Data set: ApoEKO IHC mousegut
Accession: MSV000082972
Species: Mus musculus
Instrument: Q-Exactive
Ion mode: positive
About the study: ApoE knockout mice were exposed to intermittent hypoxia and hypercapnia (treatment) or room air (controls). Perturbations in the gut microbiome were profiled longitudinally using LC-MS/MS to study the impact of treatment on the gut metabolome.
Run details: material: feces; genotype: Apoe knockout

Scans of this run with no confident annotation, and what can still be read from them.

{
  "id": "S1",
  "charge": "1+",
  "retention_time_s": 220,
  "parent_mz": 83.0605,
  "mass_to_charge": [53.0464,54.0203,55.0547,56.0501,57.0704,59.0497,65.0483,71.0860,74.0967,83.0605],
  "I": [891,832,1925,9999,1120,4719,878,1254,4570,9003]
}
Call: [M+H]+ of C4H6N2; best candidate, uncertain: Fomepizole, Cc1cn[nH]c1.

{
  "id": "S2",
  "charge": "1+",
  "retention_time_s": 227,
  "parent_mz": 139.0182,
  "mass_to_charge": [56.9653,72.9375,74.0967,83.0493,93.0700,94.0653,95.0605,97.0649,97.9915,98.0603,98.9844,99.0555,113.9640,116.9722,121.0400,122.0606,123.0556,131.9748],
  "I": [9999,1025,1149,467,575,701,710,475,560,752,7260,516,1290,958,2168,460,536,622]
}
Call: Unassigned.

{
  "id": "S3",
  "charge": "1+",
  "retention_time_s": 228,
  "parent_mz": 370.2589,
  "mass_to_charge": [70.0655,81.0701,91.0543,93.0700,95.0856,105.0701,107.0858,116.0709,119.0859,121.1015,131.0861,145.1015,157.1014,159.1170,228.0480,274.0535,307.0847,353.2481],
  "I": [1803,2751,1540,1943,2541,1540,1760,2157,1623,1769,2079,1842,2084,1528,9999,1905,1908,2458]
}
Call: Tentative composition C20H36NO5+.
Peak formulas, by exact mass: 159.1170 C12H15+; 157.1014 C12H13+; 145.1015 C11H13+; 131.0861 C10H11+; 121.1015 C9H13+; 119.0859 C9H11+; 107.0858 C8H11+; 105.0701 C8H9+; 95.0856 C7H11+; 93.0700 C7H9+; 91.0543 C7H7+; 81.0701 C6H9+

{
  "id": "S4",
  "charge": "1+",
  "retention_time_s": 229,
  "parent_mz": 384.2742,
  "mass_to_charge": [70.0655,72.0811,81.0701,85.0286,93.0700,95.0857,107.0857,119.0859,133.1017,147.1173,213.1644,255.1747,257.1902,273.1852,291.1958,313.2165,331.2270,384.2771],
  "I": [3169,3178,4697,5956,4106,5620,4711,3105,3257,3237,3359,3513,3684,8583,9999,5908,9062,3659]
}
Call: Tentative composition C21H38NO5+.
Peak formulas, by exact mass: 384.2771 C21H38NO5+ precursor; 331.2270 C21H31O3+; 313.2165 C21H29O2+; 291.1958 C18H27O3+; 273.1852 C18H25O2+; 257.1902 C18H25O+; 255.1747 C18H23O+; 147.1173 C11H15+; 133.1017 C10H13+; 119.0859 C9H11+; 107.0857 C8H11+; 95.0857 C7H11+; 93.0700 C7H9+; 85.0286 C4H5O2+; 81.0701 C6H9+

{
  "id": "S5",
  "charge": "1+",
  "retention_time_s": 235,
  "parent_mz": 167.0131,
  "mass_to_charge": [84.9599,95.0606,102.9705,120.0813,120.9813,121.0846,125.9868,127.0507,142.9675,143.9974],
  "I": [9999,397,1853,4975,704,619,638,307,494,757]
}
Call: Probably not a sample metabolite as such: calcium adduct ion, CaC5H7N2O2+. This scan alone may not settle the call.

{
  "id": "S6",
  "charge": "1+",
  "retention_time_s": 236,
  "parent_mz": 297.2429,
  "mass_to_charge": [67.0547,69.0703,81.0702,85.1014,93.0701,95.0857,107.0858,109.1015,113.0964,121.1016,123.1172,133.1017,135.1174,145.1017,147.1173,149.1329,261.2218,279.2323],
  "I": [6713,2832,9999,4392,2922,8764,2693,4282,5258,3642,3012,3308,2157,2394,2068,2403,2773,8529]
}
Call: A weak lead: FA 18:1;O2, C18H34O4, [M+H-H2O]+.
Peak formulas, by exact mass: 279.2323 C18H31O2+; 261.2218 C18H29O+; 149.1329 C11H17+; 147.1173 C11H15+; 145.1017 C11H13+; 135.1174 C10H15+; 133.1017 C10H13+; 123.1172 C9H15+; 121.1016 C9H13+; 113.0964 C7H13O+; 109.1015 C8H13+; 107.0858 C8H11+; 95.0857 C7H11+; 93.0701 C7H9+; 85.1014 C6H13+; 81.0702 C6H9+; 69.0703 C5H9+; 67.0547 C5H7+

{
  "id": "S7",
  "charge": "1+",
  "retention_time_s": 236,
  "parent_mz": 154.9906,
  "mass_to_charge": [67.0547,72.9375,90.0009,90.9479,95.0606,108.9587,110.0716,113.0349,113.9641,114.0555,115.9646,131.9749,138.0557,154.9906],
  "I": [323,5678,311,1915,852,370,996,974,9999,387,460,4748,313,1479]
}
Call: Reads as inorganic or metal-containing ion.

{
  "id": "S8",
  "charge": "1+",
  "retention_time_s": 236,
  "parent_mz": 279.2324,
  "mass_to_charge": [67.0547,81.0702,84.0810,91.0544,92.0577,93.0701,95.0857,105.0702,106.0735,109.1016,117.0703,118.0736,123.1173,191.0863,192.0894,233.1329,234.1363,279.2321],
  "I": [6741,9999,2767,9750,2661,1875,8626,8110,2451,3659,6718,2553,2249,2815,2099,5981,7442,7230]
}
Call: Fragments with one fitting formula: 123.1173 C9H15+, 109.1016 C8H13+, 105.0702 C8H9+, 95.0857 C7H11+, 93.0701 C7H9+, 91.0544 C7H7+, 81.0702 C6H9+, 67.0547 C5H7+. Often a marker: 91.0544 (benzyl or tropylium); isomers are possible.
